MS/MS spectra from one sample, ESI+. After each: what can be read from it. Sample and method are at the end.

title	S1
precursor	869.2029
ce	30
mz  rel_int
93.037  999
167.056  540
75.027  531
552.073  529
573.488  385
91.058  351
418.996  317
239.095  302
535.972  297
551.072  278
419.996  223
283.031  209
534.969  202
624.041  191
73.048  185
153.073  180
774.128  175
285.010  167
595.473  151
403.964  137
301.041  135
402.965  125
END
Not annotated.

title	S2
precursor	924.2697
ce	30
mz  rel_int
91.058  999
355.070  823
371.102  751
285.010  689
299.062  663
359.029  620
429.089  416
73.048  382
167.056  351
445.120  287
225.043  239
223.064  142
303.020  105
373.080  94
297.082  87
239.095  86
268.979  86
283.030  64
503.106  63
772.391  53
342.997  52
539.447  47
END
Reads as siloxane background ion. Confidence 0.95.

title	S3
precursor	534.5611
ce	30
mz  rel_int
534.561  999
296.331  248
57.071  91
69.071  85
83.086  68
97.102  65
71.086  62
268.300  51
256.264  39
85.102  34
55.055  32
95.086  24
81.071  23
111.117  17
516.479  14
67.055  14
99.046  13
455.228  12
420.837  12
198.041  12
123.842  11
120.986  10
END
Ion C36H72NO+, likely [M+H]+ of C36H71NO; structure open. Confidence 0.80.
Peak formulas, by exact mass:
- 534.561 C36H72NO+ (precursor)
- 296.331 C20H42N+
- 268.300 C18H38N+
- 256.264 C16H34NO+
- 111.117 C8H15+
- 97.102 C7H13+
- 95.086 C7H11+
- 85.102 C6H13+
- 83.086 C6H11+
- 81.071 C6H9+
- 71.086 C5H11+
- 69.071 C5H9+
- 67.055 C5H7+
- 57.071 C4H9+
- 55.055 C4H7+
Candidates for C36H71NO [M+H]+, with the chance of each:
- 20% N-[(Z)-octadec-9-enyl]octadecanamide, CCCCCCCCC=CCCCCCCCCNC(=O)CCCCCCCCCCCCCCCCC
- 10% CCCCCCCCC=CCCCCCCCCCCNC(=O)CCCCCCCCCCCCCCC (in silico)
- 70% other

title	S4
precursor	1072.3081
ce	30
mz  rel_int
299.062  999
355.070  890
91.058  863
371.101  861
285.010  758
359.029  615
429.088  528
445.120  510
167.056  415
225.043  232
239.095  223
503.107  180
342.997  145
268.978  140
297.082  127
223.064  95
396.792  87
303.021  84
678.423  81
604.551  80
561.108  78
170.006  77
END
Reads as siloxane background ion. Confidence 0.95.

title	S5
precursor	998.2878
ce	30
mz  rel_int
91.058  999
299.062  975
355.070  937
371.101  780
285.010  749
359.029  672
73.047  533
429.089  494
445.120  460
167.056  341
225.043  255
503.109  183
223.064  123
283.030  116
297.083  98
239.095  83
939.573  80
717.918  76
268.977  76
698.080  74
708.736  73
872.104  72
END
Reads as siloxane background ion. Confidence 0.95.

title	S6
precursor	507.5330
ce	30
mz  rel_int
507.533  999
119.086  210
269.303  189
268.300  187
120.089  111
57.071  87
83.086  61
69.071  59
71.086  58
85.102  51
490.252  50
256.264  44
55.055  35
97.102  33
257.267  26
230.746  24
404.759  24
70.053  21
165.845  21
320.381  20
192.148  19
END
Low-mass fragments fit 119.086 C9H11+, 97.102 C7H13+, 85.102 C6H13+, 83.086 C6H11+, 71.086 C5H11+, 69.071 C5H9+.

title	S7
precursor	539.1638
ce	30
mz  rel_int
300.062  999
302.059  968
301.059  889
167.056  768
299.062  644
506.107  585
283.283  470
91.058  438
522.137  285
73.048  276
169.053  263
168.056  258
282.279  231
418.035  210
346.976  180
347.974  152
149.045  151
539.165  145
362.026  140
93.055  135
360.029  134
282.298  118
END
Low-mass fragments fit 149.045 C5H9O5+, 93.055 C3H9O3+.

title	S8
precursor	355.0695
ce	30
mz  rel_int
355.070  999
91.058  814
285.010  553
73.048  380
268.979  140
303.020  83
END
Reads as siloxane background ion. Confidence 0.95.

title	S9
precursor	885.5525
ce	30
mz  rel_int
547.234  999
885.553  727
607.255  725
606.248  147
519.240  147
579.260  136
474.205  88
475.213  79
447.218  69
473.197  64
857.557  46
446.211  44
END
Tentatively Pheophytin-b, C=Cc1c(C)c2cc3nc(c4c5[nH]c(cc6nc(cc1[nH]2)C(C=O)=C6CC)c(C)c5C(=O)C4C(=O)OC)C(CCC(=O)OCC=C(C)CCCC(C)CCCC(C)CCCC(C)C)C3C or a related isomer (C55H72N4O6, [M+H]+). Likely class: Tetrapyrroles and derivatives. Confidence 0.64.
Peak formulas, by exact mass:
- 885.553 C55H73N4O6+ (precursor)
- 857.557 C54H73N4O5+
- 607.255 C35H35N4O6+
- 606.248 C35H34N4O6+•
- 579.260 C34H35N4O5+
- 547.234 C33H31N4O4+
- 519.240 C32H31N4O3+
Candidates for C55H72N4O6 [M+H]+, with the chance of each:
- 64% Pheophytin-b, C=Cc1c(C)c2cc3nc(c4c5[nH]c(cc6nc(cc1[nH]2)C(C=O)=C6CC)c(C)c5C(=O)C4C(=O)OC)C(CCC(=O)OCC=C(C)CCCC(C)CCCC(C)CCCC(C)C)C3C
- 36% other

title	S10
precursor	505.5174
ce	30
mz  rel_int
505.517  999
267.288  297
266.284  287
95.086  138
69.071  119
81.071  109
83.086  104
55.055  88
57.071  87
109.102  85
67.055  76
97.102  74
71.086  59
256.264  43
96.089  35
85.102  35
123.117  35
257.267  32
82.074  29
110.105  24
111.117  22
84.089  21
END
Composition C34H66NO+; not identified further. The selected precursor is its M+1 isotope peak. Confidence 0.94.

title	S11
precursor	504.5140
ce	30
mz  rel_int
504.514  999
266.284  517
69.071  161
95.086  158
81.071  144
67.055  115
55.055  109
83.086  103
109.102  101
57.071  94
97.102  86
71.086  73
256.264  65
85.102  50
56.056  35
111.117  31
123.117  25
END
Tentatively N-[(9Z,12Z)-octadeca-9,12-dienyl]hexadecanamide, CCCCCC=CCC=CCCCCCCCCNC(=O)CCCCCCCCCCCCCCC or a related isomer (C34H65NO, [M+H]+). Confidence 0.54.
Peak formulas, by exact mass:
- 504.514 C34H66NO+ (precursor)
- 266.284 C18H36N+
- 256.264 C16H34NO+
- 123.117 C9H15+
- 111.117 C8H15+
- 109.102 C8H13+
- 97.102 C7H13+
- 95.086 C7H11+
- 85.102 C6H13+
- 83.086 C6H11+
- 81.071 C6H9+
- 71.086 C5H11+
- 69.071 C5H9+
- 67.055 C5H7+
- 57.071 C4H9+
- 55.055 C4H7+
Candidates, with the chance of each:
- 54% N-[(9Z,12Z)-octadeca-9,12-dienyl]hexadecanamide, CCCCCC=CCC=CCCCCCCCCNC(=O)CCCCCCCCCCCCCCC as [M+H]+
- 5% N-[(Z)-18-hydroxyoctadec-9-enyl]hexadecanamide, CCCCCCCCCCCCCCCC(=O)NCCCCCCCCC=CCCCCCCCCO as [M+H-H2O]+
- 4% N-[(E,2S,3R)-3-hydroxyoctadec-4-en-2-yl]hexadecanamide, CCCCCCCCCCCCCC=CC(O)C(C)NC(=O)CCCCCCCCCCCCCCC as [M+H-H2O]+
- 37% other

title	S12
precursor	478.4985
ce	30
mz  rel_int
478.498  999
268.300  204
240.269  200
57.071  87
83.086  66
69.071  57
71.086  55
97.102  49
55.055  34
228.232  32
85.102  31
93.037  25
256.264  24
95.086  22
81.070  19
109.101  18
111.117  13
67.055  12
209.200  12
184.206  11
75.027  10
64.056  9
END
Tentatively N-[(Z)-hexadec-9-enyl]hexadecanamide, CCCCCCC=CCCCCCCCCNC(=O)CCCCCCCCCCCCCCC or a related isomer (C32H63NO, [M+H]+). Confidence 0.51.
Peak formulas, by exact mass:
- 478.498 C32H64NO+ (precursor)
- 268.300 C18H38N+
- 256.264 C16H34NO+
- 240.269 C16H34N+
- 228.232 C14H30NO+
- 184.206 C12H26N+
- 111.117 C8H15+
- 109.101 C8H13+
- 97.102 C7H13+
- 95.086 C7H11+
- 85.102 C6H13+
- 83.086 C6H11+
- 81.070 C6H9+
- 71.086 C5H11+
- 69.071 C5H9+
- 67.055 C5H7+
- 57.071 C4H9+
- 55.055 C4H7+
Candidates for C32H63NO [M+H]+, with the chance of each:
- 27% N-[(Z)-octadec-9-enyl]tetradecanamide, CCCCCCCCC=CCCCCCCCCNC(=O)CCCCCCCCCCCCC
- 14% N-[(Z)-hexadec-9-enyl]hexadecanamide, CCCCCCC=CCCCCCCCCNC(=O)CCCCCCCCCCCCCCC
- 59% other

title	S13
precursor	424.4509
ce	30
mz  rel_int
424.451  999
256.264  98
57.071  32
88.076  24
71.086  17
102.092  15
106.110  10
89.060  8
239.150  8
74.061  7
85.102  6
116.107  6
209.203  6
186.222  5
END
Tentatively N-dodecylhexadecanamide, CCCCCCCCCCCCCCCC(=O)NCCCCCCCCCCCC or a related isomer (C28H57NO, [M+H]+). Likely class: Fatty Acyls. Confidence 0.50.
Peak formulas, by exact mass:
- 424.451 C28H58NO+ (precursor)
- 256.264 C16H34NO+
- 186.222 C12H28N+
- 116.107 C6H14NO+
- 102.092 C5H12NO+
- 88.076 C4H10NO+
- 85.102 C6H13+
- 74.061 C3H8NO+
- 71.086 C5H11+
- 57.071 C4H9+
Candidates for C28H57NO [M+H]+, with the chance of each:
- 50% N-dodecylhexadecanamide, CCCCCCCCCCCCCCCC(=O)NCCCCCCCCCCCC
- 3% CCCCCCCCCCCCNC(=O)CCCCCCCCCCCCC(C)C (in silico)
- 47% other

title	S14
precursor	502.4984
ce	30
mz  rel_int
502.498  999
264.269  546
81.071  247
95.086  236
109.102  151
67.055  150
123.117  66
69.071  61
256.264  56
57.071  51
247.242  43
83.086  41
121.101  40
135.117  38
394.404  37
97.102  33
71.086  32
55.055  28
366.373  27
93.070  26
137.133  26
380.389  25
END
Tentative composition C34H64NO+. Confidence 0.56.
Peak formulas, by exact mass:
- 502.498 C34H64NO+ (precursor)
- 394.404 C26H52NO+
- 380.389 C25H50NO+
- 264.269 C18H34N+
- 256.264 C16H34NO+
- 247.242 C18H31+
- 137.133 C10H17+
- 135.117 C10H15+
- 123.117 C9H15+
- 121.101 C9H13+
- 109.102 C8H13+
- 97.102 C7H13+
- 95.086 C7H11+
- 93.070 C7H9+
- 83.086 C6H11+
- 81.071 C6H9+
- 71.086 C5H11+
- 69.071 C5H9+
- 67.055 C5H7+
- 57.071 C4H9+
- 55.055 C4H7+
Candidates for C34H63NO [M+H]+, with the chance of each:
- 20% CCC=CCC=CCC=CCCCCCCCCNC(=O)CCCCCCCCCCCCCCC (in silico)
- 80% other

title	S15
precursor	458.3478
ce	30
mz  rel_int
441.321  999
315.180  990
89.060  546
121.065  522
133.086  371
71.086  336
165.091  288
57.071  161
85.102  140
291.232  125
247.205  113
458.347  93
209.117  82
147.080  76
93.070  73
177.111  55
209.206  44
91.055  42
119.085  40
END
Tentatively CCCCCCC(C)(C)c1ccc(OCCOCCOCCOCCOCCO)cc1 or a related isomer (C25H44O6, [M+NH4]+). Likely class: Benzene and substituted derivatives. Confidence 0.52.
Peak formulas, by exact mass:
- 458.347 C25H48NO6+ (precursor)
- 441.321 C25H45O6+
- 209.117 C12H17O3+
- 165.091 C10H13O2+
- 147.080 C10H11O+
- 121.065 C8H9O+
- 119.085 C9H11+
- 93.070 C7H9+
- 91.055 C7H7+
- 85.102 C6H13+
- 71.086 C5H11+
- 57.071 C4H9+
Candidates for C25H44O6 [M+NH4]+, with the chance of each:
- 40% CCCCCCC(C)(C)c1ccc(OCCOCCOCCOCCOCCO)cc1
- 12% CCCCCCCCCc1ccc(OCCOCCOCCOCCOCCO)cc1
- 3% CCC(C)CCC(CC)c1ccc(OCCOCCOCCOCCOCCO)cc1
- 45% other

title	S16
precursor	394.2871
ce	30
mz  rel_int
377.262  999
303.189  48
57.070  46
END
Tentative formulas, best first: C23H41NO2P+, score 0.20. Precursor loses NH3 to 377.262.

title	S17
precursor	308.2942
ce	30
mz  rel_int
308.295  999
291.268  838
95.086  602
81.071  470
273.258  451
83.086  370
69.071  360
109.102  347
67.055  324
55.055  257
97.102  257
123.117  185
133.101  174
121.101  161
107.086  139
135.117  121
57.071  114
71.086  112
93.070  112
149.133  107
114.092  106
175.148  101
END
Tentatively the lipid FA 20:2 amide (C20H37NO, [M+H]+). Confidence 0.59.
Peak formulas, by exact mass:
- 308.295 C20H38NO+ (precursor)
- 291.268 C20H35O+
- 273.258 C20H33+
- 149.133 C11H17+
- 135.117 C10H15+
- 133.101 C10H13+
- 123.117 C9H15+
- 121.101 C9H13+
- 114.092 C6H12NO+
- 109.102 C8H13+
- 107.086 C8H11+
- 97.102 C7H13+
- 95.086 C7H11+
- 93.070 C7H9+
- 83.086 C6H11+
- 81.071 C6H9+
- 71.086 C5H11+
- 69.071 C5H9+
- 67.055 C5H7+
- 57.071 C4H9+
- 55.055 C4H7+

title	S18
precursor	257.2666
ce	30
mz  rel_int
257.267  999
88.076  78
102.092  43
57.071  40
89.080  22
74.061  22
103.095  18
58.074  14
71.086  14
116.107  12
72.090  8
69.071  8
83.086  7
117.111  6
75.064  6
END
Unassigned.

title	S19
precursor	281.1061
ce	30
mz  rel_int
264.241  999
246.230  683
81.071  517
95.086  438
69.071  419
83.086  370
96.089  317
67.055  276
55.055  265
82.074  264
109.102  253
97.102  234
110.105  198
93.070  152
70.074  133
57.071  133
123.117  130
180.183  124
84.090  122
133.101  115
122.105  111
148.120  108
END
Low-mass fragments fit 133.101 C10H13+, 123.117 C9H15+, 109.102 C8H13+, 97.102 C7H13+, 95.086 C7H11+, 93.070 C7H9+, 83.086 C6H11+, 81.071 C6H9+.

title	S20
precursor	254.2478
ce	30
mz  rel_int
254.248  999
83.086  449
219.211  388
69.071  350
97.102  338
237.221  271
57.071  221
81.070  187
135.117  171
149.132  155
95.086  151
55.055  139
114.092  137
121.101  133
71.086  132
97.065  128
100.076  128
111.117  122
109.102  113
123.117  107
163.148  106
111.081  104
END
Ion C16H32NO+, likely [M+H]+ of C16H31NO; structure open. Likely class: Fatty Acyls. Confidence 0.75.
Peak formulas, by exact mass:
- 254.248 C16H32NO+ (precursor)
- 237.221 C16H29O+
- 219.211 C16H27+
- 135.117 C10H15+
- 123.117 C9H15+
- 121.101 C9H13+
- 114.092 C6H12NO+
- 111.117 C8H15+
- 111.081 C7H11O+
- 109.102 C8H13+
- 100.076 C5H10NO+
- 97.102 C7H13+
- 97.065 C6H9O+
- 95.086 C7H11+
- 83.086 C6H11+
- 81.070 C6H9+
- 71.086 C5H11+
- 69.071 C5H9+
- 57.071 C4H9+
- 55.055 C4H7+

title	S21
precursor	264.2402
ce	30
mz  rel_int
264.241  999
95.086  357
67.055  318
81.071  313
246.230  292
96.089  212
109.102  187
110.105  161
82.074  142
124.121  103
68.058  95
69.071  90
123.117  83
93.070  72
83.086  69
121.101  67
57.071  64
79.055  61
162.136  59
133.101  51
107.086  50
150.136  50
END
Tentatively the lipid FA 18:2 (C18H32O2, [M+H-H2O]+). The selected precursor is its M+1 isotope peak. Confidence 0.52.

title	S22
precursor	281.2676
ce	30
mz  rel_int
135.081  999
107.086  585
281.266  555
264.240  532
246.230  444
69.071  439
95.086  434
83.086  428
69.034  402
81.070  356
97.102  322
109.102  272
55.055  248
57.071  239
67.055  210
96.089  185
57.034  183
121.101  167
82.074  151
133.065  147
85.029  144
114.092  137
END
Low-mass fragments fit 81.070 C6H9+, 69.071 C5H9+, 69.034 C4H5O+, 67.055 C5H7+.
